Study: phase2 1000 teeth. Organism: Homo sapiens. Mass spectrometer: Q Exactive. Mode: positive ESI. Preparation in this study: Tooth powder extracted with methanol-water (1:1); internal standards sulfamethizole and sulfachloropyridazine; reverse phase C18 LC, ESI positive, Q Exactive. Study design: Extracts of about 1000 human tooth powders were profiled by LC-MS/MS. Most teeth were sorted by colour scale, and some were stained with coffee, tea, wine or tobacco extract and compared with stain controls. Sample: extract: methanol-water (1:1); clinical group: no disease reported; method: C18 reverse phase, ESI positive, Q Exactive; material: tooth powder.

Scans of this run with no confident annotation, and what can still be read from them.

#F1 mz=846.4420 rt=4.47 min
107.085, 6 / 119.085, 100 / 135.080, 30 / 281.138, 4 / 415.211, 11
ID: Tentative composition C48H64NO12+. Another ion of the same compound would help confirm this. Estimated probability 0.67.
Annotated peaks: m/z 107.085 C8H11+; m/z 119.085 C9H11+; m/z 135.080 C9H11O+; m/z 415.211 C24H31O6+

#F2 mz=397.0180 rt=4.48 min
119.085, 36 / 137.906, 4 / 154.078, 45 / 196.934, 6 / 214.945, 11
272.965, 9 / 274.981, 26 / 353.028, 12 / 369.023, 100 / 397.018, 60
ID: Neutral losses: CO to 369.023, CO2 to 353.028. Small ions: 119.085 C9H11+. Candidate ion formulas, none certain: C19H14BrN2O3+, score 0.32.

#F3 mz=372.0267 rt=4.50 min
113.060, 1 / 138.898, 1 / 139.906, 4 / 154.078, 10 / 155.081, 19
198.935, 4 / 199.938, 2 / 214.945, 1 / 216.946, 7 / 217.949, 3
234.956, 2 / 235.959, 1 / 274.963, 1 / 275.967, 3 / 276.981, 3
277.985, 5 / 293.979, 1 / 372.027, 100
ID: Reads as inorganic or metal-containing ion. Estimated probability 0.80.

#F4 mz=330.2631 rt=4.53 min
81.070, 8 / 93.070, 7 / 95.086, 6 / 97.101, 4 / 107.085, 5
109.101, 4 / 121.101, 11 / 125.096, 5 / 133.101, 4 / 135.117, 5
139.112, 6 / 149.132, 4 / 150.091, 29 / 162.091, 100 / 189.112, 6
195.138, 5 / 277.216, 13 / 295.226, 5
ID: Tentative composition C18H36NO4+. Estimated probability 0.87.
Annotated peaks: m/z 81.070 C6H9+; m/z 93.070 C7H9+; m/z 95.086 C7H11+; m/z 107.085 C8H11+; m/z 109.101 C8H13+; m/z 121.101 C9H13+; m/z 125.096 C8H13O+; m/z 135.117 C10H15+; m/z 139.112 C9H15O+; m/z 150.091 C9H12NO+; m/z 162.091 C10H12NO+; m/z 189.112 C9H17O4+; m/z 277.216 C18H29O2+; m/z 295.226 C18H31O3+

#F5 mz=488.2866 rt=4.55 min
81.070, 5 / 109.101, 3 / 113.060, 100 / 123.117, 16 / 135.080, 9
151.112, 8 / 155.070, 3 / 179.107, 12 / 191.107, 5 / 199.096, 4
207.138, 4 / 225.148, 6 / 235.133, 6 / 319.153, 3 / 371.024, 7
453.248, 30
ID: C24H42NO9+; most likely C24H38O9 as [M+NH4]+. No structure assigned. Estimated probability 0.82.
Annotated peaks: m/z 81.070 C6H9+; m/z 113.060 C6H9O2+; m/z 123.117 C9H15+; m/z 135.080 C9H11O+; m/z 151.112 C10H15O+; m/z 179.107 C11H15O2+; m/z 191.107 C12H15O2+; m/z 225.148 C13H21O3+; m/z 235.133 C14H19O3+; m/z 453.248 C24H37O8+

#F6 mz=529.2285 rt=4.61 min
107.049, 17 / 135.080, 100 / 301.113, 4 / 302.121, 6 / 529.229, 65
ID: Candidate ion formulas, none certain: C25H37O12+, score 0.61. The first would be C25H36O12 as [M+H]+. If C25H37O12+: peaks explained: 301.113 C10H21O10+, 135.080 C9H11O+, 107.049 C7H7O+.

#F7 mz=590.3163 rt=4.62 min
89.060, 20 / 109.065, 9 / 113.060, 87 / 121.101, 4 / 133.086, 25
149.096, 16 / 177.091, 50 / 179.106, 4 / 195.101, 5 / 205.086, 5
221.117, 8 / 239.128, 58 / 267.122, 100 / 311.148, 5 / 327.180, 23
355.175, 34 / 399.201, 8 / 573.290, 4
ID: C28H48NO12+; most likely C28H44O12 as [M+NH4]+. No structure assigned. Estimated probability 0.83.
Annotated peaks: m/z 89.060 C4H9O2+; m/z 109.065 C7H9O+; m/z 113.060 C6H9O2+; m/z 121.101 C9H13+; m/z 133.086 C6H13O3+; m/z 149.096 C10H13O+; m/z 177.091 C11H13O2+; m/z 179.106 C11H15O2+; m/z 195.101 C11H15O3+; m/z 205.086 C12H13O3+; m/z 221.117 C13H17O3+; m/z 239.128 C13H19O4+; m/z 267.122 C14H19O5+; m/z 311.148 C16H23O6+; m/z 327.180 C17H27O6+; m/z 355.175 C18H27O7+; m/z 399.201 C20H31O8+; m/z 573.290 C28H45O12+

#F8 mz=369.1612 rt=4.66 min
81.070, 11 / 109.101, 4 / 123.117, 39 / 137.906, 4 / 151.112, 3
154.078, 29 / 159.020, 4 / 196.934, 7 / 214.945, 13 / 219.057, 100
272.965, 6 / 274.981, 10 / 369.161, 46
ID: Candidate ion formulas, none certain: C23H26ClO2+, score 0.51. If C23H26ClO2+: fragments: 219.057 C13H12ClO+, 159.020 C7H8ClO2+, 123.117 C9H15+, 81.070 C6H9+.

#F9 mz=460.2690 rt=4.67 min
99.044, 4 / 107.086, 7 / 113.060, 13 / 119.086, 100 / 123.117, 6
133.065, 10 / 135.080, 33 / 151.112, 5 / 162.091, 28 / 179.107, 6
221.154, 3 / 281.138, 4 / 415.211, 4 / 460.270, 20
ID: Tentatively N=C(N)c1ccc(OCCCC2CCN(CCCOc3ccc(C(=N)N)cc3)CC2)cc1 (C25H35N5O2, [M+Na]+). A better scan would help confirm this. Estimated probability 0.56.
Structure candidates for C25H35N5O2 [M+Na]+, most likely first: N=C(N)c1ccc(OCCCC2CCN(CCCOc3ccc(C(=N)N)cc3)CC2)cc1, p=56%; other, p=44%
Annotated peaks: m/z 99.044 C5H7O2+; m/z 107.086 C8H11+; m/z 113.060 C6H9O2+; m/z 119.086 C9H11+; m/z 123.117 C9H15+; m/z 133.065 C9H9O+; m/z 135.080 C9H11O+; m/z 151.112 C10H15O+; m/z 162.091 C10H12NO+; m/z 179.107 C11H15O2+; m/z 460.270 C25H35N5NaO2+ (precursor)

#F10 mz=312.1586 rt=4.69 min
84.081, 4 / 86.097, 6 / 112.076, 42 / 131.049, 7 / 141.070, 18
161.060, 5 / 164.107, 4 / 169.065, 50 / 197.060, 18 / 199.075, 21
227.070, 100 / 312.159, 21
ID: [M+H]+ of C19H21NO3, probably Piperettine, O=C(C=CC=CC=Cc1ccc2c(c1)OCO2)N1CCCCC1. Estimated probability 0.71.
Structure candidates for C19H21NO3 [M+H]+, most likely first: Piperettine, O=C(C=CC=CC=Cc1ccc2c(c1)OCO2)N1CCCCC1, p=71%; other, p=29%
Annotated peaks: m/z 84.081 C5H10N+ tetrahydropyridinium (piperidine type); m/z 86.097 C5H12N+ (*N1CCCCC1); m/z 112.076 C6H10NO+ (*C(=O)N1CCCCC1); m/z 131.049 C9H7O+; m/z 141.070 C11H9+; m/z 161.060 C10H9O2+; m/z 164.107 C10H14NO+ (*C=CC=CC(=O)N1CCCCC1); m/z 169.065 C12H9O+; m/z 197.060 C13H9O2+; m/z 199.075 C13H11O2+ (*C=CC=CC=Cc1ccc2c(c1)OCO2); m/z 227.070 C14H11O3+ (*C(=O)C=CC=CC=Cc1ccc2c(c1)OCO2); m/z 312.159 C19H22NO3+ (precursor)

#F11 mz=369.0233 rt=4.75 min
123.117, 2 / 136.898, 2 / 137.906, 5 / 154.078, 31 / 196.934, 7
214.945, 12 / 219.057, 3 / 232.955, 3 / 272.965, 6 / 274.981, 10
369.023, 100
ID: Reads as inorganic or metal-containing ion. Estimated probability 0.80.

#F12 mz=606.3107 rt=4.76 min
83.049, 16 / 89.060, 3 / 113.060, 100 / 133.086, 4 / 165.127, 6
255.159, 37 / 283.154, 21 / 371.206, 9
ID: Tentative composition C28H48NO13+. Another ion of the same compound would help confirm this. Estimated probability 0.59.
Annotated peaks: m/z 83.049 C5H7O+; m/z 113.060 C6H9O2+; m/z 165.127 C11H17O+; m/z 255.159 C14H23O4+; m/z 283.154 C15H23O5+; m/z 371.206 C19H31O7+

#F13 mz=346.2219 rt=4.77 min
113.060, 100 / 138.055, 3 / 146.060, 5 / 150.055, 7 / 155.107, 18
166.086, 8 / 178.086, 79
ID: Ion formula C17H32NO6+; adduct and structure open. A better scan would help confirm this. Estimated probability 0.92.
Annotated peaks: m/z 113.060 C6H9O2+; m/z 150.055 C8H8NO2+; m/z 155.107 C9H15O2+; m/z 166.086 C9H12NO2+; m/z 178.086 C10H12NO2+

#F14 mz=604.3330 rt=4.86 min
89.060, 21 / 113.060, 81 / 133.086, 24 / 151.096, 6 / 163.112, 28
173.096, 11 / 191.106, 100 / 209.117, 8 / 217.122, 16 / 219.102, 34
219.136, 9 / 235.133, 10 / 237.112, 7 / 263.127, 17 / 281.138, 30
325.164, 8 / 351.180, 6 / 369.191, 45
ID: Tentative composition C29H50NO12+. Estimated probability 0.59.
Annotated peaks: m/z 89.060 C4H9O2+; m/z 113.060 C6H9O2+; m/z 133.086 C6H13O3+; m/z 151.096 C6H15O4+; m/z 163.112 C11H15O+; m/z 173.096 C12H13O+; m/z 191.106 C12H15O2+; m/z 209.117 C12H17O3+; m/z 217.122 C14H17O2+; m/z 219.102 C13H15O3+; m/z 235.133 C14H19O3+; m/z 237.112 C13H17O4+; m/z 263.127 C15H19O4+; m/z 281.138 C15H21O5+; m/z 325.164 C17H25O6+; m/z 351.180 C19H27O6+; m/z 369.191 C19H29O7+

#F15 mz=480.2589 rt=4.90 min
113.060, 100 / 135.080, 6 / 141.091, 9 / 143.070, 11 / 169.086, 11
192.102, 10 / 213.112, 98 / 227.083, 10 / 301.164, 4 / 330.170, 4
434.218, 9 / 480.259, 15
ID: Tentative composition C25H38NO8+. Estimated probability 0.58.
Annotated peaks: m/z 113.060 C6H9O2+; m/z 135.080 C9H11O+; m/z 141.091 C8H13O2+; m/z 143.070 C7H11O3+; m/z 169.086 C9H13O3+; m/z 192.102 C11H14NO2+; m/z 213.112 C11H17O4+; m/z 434.218 C23H32NO7+; m/z 480.259 C25H38NO8+ (precursor)

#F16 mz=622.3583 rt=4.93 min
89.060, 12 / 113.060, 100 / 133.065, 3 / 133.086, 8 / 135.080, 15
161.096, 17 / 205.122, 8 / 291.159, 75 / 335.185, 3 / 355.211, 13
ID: C33H52NO10+; most likely C33H48O10 as [M+NH4]+. No structure assigned. Class: Benzene and substituted derivatives. Estimated probability 0.89.
Structure candidates for C33H48O10 [M+NH4]+, most likely first: C=C(C)C(=O)OCCOCCOc1ccc(C(C)(C)c2ccc(OCCOCCOCCOCCOCCO)cc2)cc1 (in silico), p=15%; C=C(C)C(=O)OCCOCCOCCOc1ccc(C(C)(C)c2ccc(OCCOCCOCCOCCO)cc2)cc1 (in silico), p=5%; other, p=80%
Annotated peaks: m/z 89.060 C4H9O2+; m/z 113.060 C6H9O2+; m/z 133.086 C6H13O3+; m/z 135.080 C9H11O+; m/z 161.096 C11H13O+; m/z 205.122 C13H17O2+; m/z 291.159 C17H23O4+; m/z 355.211 C19H31O6+

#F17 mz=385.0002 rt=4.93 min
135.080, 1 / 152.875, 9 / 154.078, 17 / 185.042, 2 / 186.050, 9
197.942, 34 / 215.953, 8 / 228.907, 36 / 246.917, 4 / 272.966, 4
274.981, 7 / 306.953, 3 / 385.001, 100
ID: Reads as inorganic or metal-containing ion. Estimated probability 0.80.

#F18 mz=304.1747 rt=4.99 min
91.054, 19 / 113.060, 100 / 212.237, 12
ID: [M+NH4]+ of C14H22O6, probably C=C(C)C(=O)OCCOCCOCCOC(=O)C(=C)C. Class: Carboxylic acids and derivatives. Estimated probability 0.75.
Structure candidates for C14H22O6 [M+NH4]+, most likely first: C=C(C)C(=O)OCCOCCOCCOC(=O)C(=C)C, p=75%; other, p=25%
Annotated peaks: m/z 91.054 C7H7+; m/z 113.060 C6H9O2+ (*CCOC(=O)C(=C)C)

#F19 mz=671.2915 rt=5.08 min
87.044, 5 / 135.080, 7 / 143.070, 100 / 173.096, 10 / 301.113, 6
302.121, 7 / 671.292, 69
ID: Candidate ion formulas, none certain: C32H47O15+, score 0.55. The first would be C32H46O15 as [M+H]+. If C32H47O15+: peaks explained: 301.113 C10H21O10+, 173.096 C12H13O+, 143.070 C7H11O3+, 135.080 C9H11O+, 87.044 C4H7O2+.

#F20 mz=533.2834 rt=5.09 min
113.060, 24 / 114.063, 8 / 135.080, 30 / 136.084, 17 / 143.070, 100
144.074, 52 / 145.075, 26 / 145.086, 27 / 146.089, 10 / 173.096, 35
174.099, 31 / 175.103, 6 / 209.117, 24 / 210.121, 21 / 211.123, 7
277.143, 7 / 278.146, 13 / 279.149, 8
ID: Small ions: 145.086 C7H13O3+, 143.070 C7H11O3+, 135.080 C9H11O+, 113.060 C6H9O2+.

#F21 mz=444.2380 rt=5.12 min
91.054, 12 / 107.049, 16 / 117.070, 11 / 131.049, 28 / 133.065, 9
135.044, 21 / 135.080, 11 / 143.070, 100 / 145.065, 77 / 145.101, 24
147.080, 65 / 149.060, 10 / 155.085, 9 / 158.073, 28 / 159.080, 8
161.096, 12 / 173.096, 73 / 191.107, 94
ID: Tentatively C=C(C)C(=O)OCC(O)COc1ccc(C(C)(C)c2ccc(OCC3CO3)cc2)cc1 or a related isomer (C25H30O6, [M+NH4]+). Estimated probability 0.51.
Structure candidates for C25H30O6 [M+NH4]+, most likely first: C=C(C)C(=O)OCC(O)COc1ccc(C(C)(C)c2ccc(OCC3CO3)cc2)cc1, p=18%; other, p=82%
Annotated peaks: m/z 91.054 C7H7+; m/z 107.049 C7H7O+; m/z 117.070 C9H9+; m/z 131.049 C9H7O+; m/z 133.065 C9H9O+; m/z 135.044 C8H7O2+; m/z 135.080 C9H11O+; m/z 143.070 C7H11O3+; m/z 145.065 C10H9O+; m/z 145.101 C11H13+; m/z 147.080 C10H11O+; m/z 149.060 C9H9O2+; m/z 155.085 C12H11+; m/z 158.073 C11H10O+•; m/z 159.080 C11H11O+; m/z 161.096 C11H13O+; m/z 173.096 C12H13O+; m/z 191.107 C12H15O2+

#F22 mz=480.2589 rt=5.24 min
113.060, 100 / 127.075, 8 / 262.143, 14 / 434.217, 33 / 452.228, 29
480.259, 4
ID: Tentative composition C25H38NO8+. Estimated probability 0.86.
Annotated peaks: m/z 113.060 C6H9O2+; m/z 127.075 C7H11O2+; m/z 262.143 C15H20NO3+; m/z 434.217 C23H32NO7+; m/z 452.228 C23H34NO8+; m/z 480.259 C25H38NO8+ (precursor)

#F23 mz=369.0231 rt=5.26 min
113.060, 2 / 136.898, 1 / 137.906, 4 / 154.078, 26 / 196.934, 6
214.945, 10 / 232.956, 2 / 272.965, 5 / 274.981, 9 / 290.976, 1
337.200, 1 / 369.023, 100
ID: Reads as inorganic or metal-containing ion. Estimated probability 0.80.

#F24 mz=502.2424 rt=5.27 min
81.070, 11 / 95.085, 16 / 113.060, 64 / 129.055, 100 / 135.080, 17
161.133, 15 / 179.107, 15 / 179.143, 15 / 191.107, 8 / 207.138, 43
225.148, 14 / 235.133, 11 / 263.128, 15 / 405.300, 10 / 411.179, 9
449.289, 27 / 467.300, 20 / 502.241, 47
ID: Tentative composition C27H36NO8+. Estimated probability 0.60.
Annotated peaks: m/z 81.070 C6H9+; m/z 95.085 C7H11+; m/z 113.060 C6H9O2+; m/z 129.055 C6H9O3+; m/z 135.080 C9H11O+; m/z 161.133 C12H17+; m/z 179.107 C11H15O2+; m/z 179.143 C12H19O+; m/z 191.107 C12H15O2+; m/z 207.138 C13H19O2+; m/z 225.148 C13H21O3+; m/z 235.133 C14H19O3+; m/z 263.128 C15H19O4+; m/z 411.179 C24H27O6+; m/z 502.241 C27H36NO8+ (precursor)

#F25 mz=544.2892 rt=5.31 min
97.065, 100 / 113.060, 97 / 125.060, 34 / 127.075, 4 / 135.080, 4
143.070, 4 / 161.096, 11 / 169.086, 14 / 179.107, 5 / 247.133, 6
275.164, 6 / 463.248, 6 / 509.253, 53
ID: C30H42NO8+; most likely C30H38O8 as [M+NH4]+. No structure assigned. A better scan would help confirm this. Estimated probability 0.88.
Structure candidates for C30H38O8 [M+NH4]+, most likely first: C=C(C)C(=O)OCC(O)COc1ccc(C(C)(C)c2ccc(OCC(COC(=O)C(=C)C)OC)cc2)cc1 (in silico), p=7%; C=C(C)C(=O)OCC(O)COc1ccc(C(C)(C)c2ccc(OCC(COC)OC(=O)C(=C)C)cc2)cc1 (in silico), p=4%; C=C(C)C(=O)OCC(O)COc1ccc(C(C)(C)c2ccc(OCC(O)COC(=O)C(=C)C)cc2C)cc1, p=4%; other, p=85%
Annotated peaks: m/z 97.065 C6H9O+; m/z 113.060 C6H9O2+; m/z 125.060 C7H9O2+; m/z 127.075 C7H11O2+; m/z 135.080 C9H11O+; m/z 161.096 C11H13O+; m/z 169.086 C9H13O3+; m/z 179.107 C11H15O2+; m/z 247.133 C15H19O3+; m/z 275.164 C17H23O3+; m/z 463.248 C29H35O5+; m/z 509.253 C30H37O7+
